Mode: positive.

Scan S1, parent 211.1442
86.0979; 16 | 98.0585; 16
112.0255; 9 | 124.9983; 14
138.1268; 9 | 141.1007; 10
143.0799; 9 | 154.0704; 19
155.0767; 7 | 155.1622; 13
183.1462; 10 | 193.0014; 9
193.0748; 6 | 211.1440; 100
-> Ion C11H19N2O2+, likely [M+H]+ of C11H18N2O2; structure open. Eluted at 5.0 min.

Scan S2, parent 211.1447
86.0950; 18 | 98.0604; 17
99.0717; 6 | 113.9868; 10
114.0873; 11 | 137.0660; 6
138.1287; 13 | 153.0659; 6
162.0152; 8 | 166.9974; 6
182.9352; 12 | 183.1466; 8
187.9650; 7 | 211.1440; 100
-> Tentatively Cyclo(proline-leucine), CC(C)CC1NC(=O)C2CCCN2C1=O or a related isomer (C11H18N2O2, [M+H]+). Eluted at 5.0 min.

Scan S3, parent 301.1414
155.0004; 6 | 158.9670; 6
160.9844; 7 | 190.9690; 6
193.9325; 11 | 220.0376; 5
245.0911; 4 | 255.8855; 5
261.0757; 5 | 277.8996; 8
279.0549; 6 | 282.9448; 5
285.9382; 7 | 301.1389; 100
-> Best ion formula, uncertain: C16H22NaO4+. A better scan would help confirm this. Eluted at 5.2 min.

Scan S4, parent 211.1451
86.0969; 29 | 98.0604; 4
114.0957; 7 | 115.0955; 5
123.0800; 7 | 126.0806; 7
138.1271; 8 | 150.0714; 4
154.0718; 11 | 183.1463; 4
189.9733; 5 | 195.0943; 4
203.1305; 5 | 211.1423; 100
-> Likely Cyclo(proline-leucine), CC(C)CC1NC(=O)C2CCCN2C1=O or a close isomer (C11H18N2O2, [M+H]+). Likely class: Carboxylic acids and derivatives. Eluted at 5.3 min.
Annotated peaks: 86.0969 = C5H12N+ | 98.0604 = C5H8NO+ | 123.0800 = C8H11O+ | 138.1271 = C9H16N+ | 211.1423 = precursor
Structure candidates for C11H18N2O2 [M+H]+, most likely first: Cyclo(proline-leucine), CC(C)CC1NC(=O)C2CCCN2C1=O 0.44 | CCCCC1NC(=O)C2CCCN2C1=O 0.07 | none of these 0.49

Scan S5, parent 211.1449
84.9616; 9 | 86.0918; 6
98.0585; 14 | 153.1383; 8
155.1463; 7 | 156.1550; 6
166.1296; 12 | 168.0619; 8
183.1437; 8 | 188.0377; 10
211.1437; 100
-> Best ion formula, uncertain: C11H19N2O2+. Eluted at 5.4 min.

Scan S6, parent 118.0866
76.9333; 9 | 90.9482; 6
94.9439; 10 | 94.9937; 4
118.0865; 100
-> The ion is C5H12NO2+. Eluted at 5.5 min.

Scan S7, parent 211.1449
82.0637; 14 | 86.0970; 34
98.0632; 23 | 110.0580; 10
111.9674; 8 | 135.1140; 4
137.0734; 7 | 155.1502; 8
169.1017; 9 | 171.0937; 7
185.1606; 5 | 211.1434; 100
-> The ion is C11H19N2O2+. A better scan would help confirm this. Eluted at 5.6 min.

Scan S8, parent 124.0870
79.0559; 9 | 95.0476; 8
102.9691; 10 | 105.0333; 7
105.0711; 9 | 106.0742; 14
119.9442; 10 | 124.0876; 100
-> Best ion formula, uncertain: C6H10N3+. Eluted at 5.6 min.

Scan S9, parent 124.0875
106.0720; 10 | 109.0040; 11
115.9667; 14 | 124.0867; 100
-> The ion is C6H10N3+. A better scan would help confirm this. Eluted at 5.7 min.

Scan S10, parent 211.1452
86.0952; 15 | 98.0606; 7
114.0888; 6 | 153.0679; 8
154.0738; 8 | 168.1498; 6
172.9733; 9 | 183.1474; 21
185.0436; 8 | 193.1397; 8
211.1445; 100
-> Tentatively Cyclo(proline-leucine), CC(C)CC1NC(=O)C2CCCN2C1=O or a related isomer (C11H18N2O2, [M+H]+). Likely class: Carboxylic acids and derivatives. Eluted at 5.9 min.
Annotated peaks: 86.0952 = C5H12N+ | 98.0606 = C5H8NO+ | 183.1474 = C10H19N2O+ | 211.1445 = precursor
Structure candidates for C11H18N2O2 [M+H]+, most likely first: Cyclo(proline-leucine), CC(C)CC1NC(=O)C2CCCN2C1=O 0.56 | CCCCC1NC(=O)C2CCCN2C1=O 0.06 | none of these 0.38

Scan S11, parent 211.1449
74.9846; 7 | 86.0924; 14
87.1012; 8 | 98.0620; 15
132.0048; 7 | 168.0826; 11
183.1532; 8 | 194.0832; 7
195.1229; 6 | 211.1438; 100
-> The ion is C11H19N2O2+. A better scan would help confirm this. Eluted at 5.9 min.

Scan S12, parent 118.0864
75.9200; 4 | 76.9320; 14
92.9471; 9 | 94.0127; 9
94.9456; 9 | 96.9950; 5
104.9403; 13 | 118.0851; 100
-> Best ion formula, uncertain: C5H12NO2+. Eluted at 6.0 min.

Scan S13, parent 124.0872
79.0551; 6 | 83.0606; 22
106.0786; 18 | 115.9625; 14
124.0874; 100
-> The ion is C6H10N3+. Eluted at 6.2 min.

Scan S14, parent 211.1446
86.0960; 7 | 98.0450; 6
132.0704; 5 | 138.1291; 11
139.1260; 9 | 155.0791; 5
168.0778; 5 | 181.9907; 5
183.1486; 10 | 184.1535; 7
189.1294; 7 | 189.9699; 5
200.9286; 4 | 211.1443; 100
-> Ion C11H19N2O2+, likely [M+H]+ of C11H18N2O2; structure open. Eluted at 6.4 min.

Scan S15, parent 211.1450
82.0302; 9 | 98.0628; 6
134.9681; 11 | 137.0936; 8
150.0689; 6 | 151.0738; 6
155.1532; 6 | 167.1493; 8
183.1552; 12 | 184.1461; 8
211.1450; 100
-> The ion is C11H19N2O2+. A better scan would help confirm this. Eluted at 6.4 min.

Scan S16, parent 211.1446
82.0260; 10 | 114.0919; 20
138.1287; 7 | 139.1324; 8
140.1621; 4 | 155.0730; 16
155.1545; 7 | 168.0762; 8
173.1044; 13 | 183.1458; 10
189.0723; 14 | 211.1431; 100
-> Tentatively Cyclo(proline-leucine), CC(C)CC1NC(=O)C2CCCN2C1=O or a related isomer (C11H18N2O2, [M+H]+). Eluted at 6.4 min.

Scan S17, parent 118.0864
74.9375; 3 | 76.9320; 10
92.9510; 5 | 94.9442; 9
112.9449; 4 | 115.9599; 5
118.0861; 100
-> Best ion formula, uncertain: C5H12NO2+. Eluted at 6.5 min.

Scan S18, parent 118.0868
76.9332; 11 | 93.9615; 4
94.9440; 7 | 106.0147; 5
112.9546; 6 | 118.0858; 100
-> The ion is C5H12NO2+. A better scan would help confirm this. Eluted at 6.5 min.

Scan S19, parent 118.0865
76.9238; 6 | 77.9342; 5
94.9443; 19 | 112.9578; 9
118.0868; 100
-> Best ion formula, uncertain: C5H12NO2+. Eluted at 6.5 min.

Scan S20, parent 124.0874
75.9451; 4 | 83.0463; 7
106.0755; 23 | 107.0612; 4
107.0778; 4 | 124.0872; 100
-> The ion is C6H10N3+. A better scan would help confirm this. Eluted at 6.7 min.

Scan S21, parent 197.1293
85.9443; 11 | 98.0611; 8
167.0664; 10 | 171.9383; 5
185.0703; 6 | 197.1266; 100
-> Best ion formula, uncertain: C10H17N2O2+. A better scan would help confirm this. Eluted at 7.1 min.

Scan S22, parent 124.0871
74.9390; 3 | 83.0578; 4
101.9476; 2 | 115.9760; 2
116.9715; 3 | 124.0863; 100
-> The ion is C6H10N3+. A better scan would help confirm this. Eluted at 7.3 min.

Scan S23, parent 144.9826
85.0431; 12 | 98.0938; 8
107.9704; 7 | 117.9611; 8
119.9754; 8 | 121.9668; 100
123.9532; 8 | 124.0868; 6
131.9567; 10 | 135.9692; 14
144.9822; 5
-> Likely inorganic or metal-containing ion. Eluted at 7.5 min.

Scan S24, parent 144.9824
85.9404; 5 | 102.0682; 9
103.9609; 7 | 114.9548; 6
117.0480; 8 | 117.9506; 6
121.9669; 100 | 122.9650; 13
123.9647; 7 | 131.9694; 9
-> Likely inorganic or metal-containing ion. Eluted at 7.7 min.

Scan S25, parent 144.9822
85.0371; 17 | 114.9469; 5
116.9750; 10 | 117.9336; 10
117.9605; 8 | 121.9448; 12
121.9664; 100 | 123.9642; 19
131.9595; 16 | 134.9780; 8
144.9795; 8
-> Best ion formula, uncertain: C5H2N2NaS+. A better scan would help confirm this. Much of the strong signal is not assigned to this ion. Eluted at 7.7 min.

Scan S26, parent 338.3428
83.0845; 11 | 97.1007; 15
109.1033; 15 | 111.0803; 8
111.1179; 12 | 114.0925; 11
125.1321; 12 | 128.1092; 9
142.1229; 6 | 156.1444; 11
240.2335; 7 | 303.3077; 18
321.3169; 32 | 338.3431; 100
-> Tentatively the lipid FA 22:1 amide (C22H43NO, [M+H]+). Eluted at 7.8 min.
Annotated peaks: 83.0845 = C6H11+ | 97.1007 = C7H13+ | 111.0803 = C7H11O+ | 111.1179 = C8H15+ | 114.0925 = C6H12NO+ | 125.1321 = C9H17+ | 142.1229 = C8H16NO+ | 240.2335 = C15H30NO+ | 321.3169 = C22H41O+ | 338.3431 = precursor

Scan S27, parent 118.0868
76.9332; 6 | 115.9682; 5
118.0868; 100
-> Best ion formula, uncertain: C5H12NO2+. Eluted at 8.0 min.

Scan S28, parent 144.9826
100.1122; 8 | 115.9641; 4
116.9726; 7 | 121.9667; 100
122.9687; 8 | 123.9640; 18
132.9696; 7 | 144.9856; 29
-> Best ion formula, uncertain: C5H2N2NaS+. A better scan would help confirm this. Much of the strong signal is not assigned to this ion. Eluted at 8.3 min.

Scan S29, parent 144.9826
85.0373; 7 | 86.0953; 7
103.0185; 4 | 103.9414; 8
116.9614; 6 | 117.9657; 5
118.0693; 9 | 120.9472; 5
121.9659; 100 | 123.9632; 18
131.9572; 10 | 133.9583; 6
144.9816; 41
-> Likely inorganic or metal-containing ion. Eluted at 8.3 min.

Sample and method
Instrument: maXis 4G
Run type: blank
Study: AMG Bloom Attack
MassIVE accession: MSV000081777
